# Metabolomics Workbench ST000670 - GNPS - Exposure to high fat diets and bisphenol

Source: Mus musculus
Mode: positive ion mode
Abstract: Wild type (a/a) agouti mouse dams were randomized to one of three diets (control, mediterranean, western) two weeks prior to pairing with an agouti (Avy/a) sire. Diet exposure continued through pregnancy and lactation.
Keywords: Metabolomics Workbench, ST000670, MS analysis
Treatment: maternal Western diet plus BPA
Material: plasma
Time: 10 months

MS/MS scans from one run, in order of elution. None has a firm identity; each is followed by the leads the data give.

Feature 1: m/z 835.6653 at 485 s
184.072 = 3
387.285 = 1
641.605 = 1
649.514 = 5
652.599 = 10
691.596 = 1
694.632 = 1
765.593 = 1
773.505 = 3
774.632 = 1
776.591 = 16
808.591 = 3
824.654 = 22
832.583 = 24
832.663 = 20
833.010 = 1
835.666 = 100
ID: Ion formula C47H93N2NaO6P+; adduct and structure open.

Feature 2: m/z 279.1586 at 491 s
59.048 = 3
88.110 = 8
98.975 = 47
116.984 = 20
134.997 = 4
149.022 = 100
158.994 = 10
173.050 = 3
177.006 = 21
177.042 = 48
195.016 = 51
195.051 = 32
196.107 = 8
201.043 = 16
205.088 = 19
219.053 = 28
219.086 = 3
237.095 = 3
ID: Ion C16H23O4+, likely [M+H]+ of C16H22O4; structure open. Some main peaks are unassigned, so the spectrum may be mixed.

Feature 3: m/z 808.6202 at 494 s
184.072 = 40 [C5H15NO4P+]
367.322 = 4
389.305 = 48 [C25H41O3+]
420.322 = 23 [C22H47NO4P+]
512.316 = 5
553.459 = 24
623.501 = 4 [C34H72O7P+]
625.516 = 6
629.545 = 14
647.555 = 4
664.590 = 10
665.582 = 3
667.602 = 69 [C45H79O3+]
747.491 = 5
749.511 = 9
790.611 = 4
806.568 = 100
806.648 = 14
ID: Ion formula probably C47H87NO7P+. Likely class: Glycerophospholipids. (p = 0.87)

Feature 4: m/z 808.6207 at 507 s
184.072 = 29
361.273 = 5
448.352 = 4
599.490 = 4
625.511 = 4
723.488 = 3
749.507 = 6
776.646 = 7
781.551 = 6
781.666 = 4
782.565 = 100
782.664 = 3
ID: Ion formula probably C47H87NO7P+.

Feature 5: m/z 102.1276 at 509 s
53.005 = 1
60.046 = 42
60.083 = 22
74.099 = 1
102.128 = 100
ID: Ion formula probably C6H16N+.

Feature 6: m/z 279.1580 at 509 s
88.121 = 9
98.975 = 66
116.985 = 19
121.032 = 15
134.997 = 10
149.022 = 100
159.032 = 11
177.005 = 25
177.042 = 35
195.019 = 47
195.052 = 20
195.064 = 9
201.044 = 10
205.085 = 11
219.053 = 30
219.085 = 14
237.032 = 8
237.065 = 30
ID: Ion C16H23O4+, likely [M+H]+ of C16H22O4; structure open. Some main peaks are unassigned, so the spectrum may be mixed.

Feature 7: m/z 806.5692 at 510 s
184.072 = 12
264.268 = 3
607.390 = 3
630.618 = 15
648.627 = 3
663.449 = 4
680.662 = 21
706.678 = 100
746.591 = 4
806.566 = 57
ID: Ion formula probably C46H81NO8P+. This scan alone may not settle the call. Some main peaks are unassigned, so the spectrum may be mixed.

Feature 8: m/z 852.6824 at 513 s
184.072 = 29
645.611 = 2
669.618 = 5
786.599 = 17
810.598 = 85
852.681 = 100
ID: Ion formula probably C50H95NO7P+. This scan alone may not settle the call.
